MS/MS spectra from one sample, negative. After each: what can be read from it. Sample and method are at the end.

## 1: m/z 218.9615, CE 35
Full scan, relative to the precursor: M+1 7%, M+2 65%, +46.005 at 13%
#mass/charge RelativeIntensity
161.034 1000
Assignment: Best ion formula, uncertain: C8H5Cl2O3-. This scan alone may not settle the call. Some main peaks are unassigned, so the spectrum may be mixed. Elutes at 605 s.

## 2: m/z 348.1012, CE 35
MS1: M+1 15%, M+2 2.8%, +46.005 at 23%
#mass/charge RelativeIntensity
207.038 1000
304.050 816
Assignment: [M-H]- of C16H19N3O4S; a weak lead is Ampicillin, CC1(C)SC2C(NC(=O)C(N)c3ccccc3)C(=O)N2C1C(=O)O or something close to it. This scan alone may not settle the call. Elutes at 606 s.
Candidates for C16H19N3O4S [M-H]-, with the chance of each: 0.68 Ampicillin, CC1(C)SC2C(NC(=O)C(N)c3ccccc3)C(=O)N2C1C(=O)O | 0.03 Penicillin T, CC1(C)SC2C(NC(=O)Cc3ccc(N)cc3)C(=O)N2C1C(=O)O | 0.29 not listed

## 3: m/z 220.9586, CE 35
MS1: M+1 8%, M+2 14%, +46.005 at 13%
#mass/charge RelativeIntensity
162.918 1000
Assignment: The ion is C8H5Cl2O3-. The selected precursor is its M+2 isotope peak. Elutes at 606 s.

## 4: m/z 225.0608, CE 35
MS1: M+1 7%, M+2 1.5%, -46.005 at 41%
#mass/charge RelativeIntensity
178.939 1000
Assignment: Best ion formula, uncertain: C7H13O8-. This ion alone may not settle the call. Some main peaks are unassigned, so the spectrum may be mixed. Elutes at 607 s.

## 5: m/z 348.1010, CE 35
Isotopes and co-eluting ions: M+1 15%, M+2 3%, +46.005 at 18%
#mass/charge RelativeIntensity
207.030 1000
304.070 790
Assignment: [M-H]- of C16H19N3O4S; a weak lead is Ampicillin, CC1(C)SC2C(NC(=O)C(N)c3ccccc3)C(=O)N2C1C(=O)O or something close to it. This scan alone may not settle the call. Elutes at 607 s.
Candidates for C16H19N3O4S [M-H]-, with the chance of each: 0.68 Ampicillin, CC1(C)SC2C(NC(=O)C(N)c3ccccc3)C(=O)N2C1C(=O)O | 0.03 Penicillin T, CC1(C)SC2C(NC(=O)Cc3ccc(N)cc3)C(=O)N2C1C(=O)O | 0.29 not listed

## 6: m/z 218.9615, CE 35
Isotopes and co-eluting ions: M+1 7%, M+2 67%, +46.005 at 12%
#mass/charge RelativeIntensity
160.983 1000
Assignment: Best ion formula, uncertain: C8H5Cl2O3-. Some main peaks are unassigned, so the spectrum may be mixed. Elutes at 607 s.

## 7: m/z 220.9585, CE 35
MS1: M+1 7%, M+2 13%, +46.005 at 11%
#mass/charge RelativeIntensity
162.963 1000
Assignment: The ion is C8H5Cl2O3-. The selected precursor is its M+2 isotope peak. Elutes at 608 s.

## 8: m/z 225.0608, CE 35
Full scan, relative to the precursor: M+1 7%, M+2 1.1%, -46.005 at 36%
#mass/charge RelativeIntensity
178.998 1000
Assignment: Best ion formula, uncertain: C7H13O8-. This ion alone may not settle the call. Some main peaks are unassigned, so the spectrum may be mixed. Elutes at 608 s.

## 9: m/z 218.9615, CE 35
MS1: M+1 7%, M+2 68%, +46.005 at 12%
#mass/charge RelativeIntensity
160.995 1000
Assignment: The ion is C8H5Cl2O3-. This scan alone may not settle the call. Some main peaks are unassigned, so the spectrum may be mixed. Elutes at 609 s.

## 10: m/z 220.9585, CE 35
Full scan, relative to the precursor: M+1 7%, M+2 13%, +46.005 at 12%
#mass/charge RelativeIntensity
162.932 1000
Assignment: The ion is C8H5Cl2O3-. The selected precursor is its M+2 isotope peak. Elutes at 610 s.

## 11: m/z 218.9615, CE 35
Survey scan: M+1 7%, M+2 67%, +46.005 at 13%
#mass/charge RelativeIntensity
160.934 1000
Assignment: The ion is C8H5Cl2O3-. This scan alone may not settle the call. Some main peaks are unassigned, so the spectrum may be mixed. Elutes at 611 s.

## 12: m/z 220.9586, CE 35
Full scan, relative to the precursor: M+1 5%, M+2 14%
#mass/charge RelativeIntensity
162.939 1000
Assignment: The ion is C8H5Cl2O3-. The selected precursor is its M+2 isotope peak. Elutes at 611 s.

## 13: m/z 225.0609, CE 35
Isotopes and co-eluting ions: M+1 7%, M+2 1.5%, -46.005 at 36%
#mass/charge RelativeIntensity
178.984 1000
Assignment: Best ion formula, uncertain: C7H13O8-. This ion alone may not settle the call. Some main peaks are unassigned, so the spectrum may be mixed. Elutes at 612 s.

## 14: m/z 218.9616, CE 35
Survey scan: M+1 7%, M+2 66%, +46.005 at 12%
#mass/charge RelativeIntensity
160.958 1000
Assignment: The ion is C8H5Cl2O3-. Likely class: Benzene and substituted derivatives. Elutes at 612 s.
Assigned peaks: 160.958 = C6H3Cl2O- loss of C2H2O2

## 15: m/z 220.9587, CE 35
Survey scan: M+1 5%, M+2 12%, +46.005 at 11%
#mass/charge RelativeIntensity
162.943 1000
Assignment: Best ion formula, uncertain: C8H5Cl2O3-. The selected precursor is its M+2 isotope peak. Elutes at 613 s.

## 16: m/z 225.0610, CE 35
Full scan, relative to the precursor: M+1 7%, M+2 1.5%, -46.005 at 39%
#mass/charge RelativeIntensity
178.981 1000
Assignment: Best ion formula, uncertain: C7H13O8-. This ion alone may not settle the call. Some main peaks are unassigned, so the spectrum may be mixed. Elutes at 614 s.

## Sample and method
Listed for the study as a whole: Jatropha curcas, blank sample
Instrument: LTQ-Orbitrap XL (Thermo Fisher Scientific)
Sample metadata: organism: Jatropha curcas; isolate: KDRI2022_SE15_JC0002; dev stage: stage 2; tissue: fruit
Study: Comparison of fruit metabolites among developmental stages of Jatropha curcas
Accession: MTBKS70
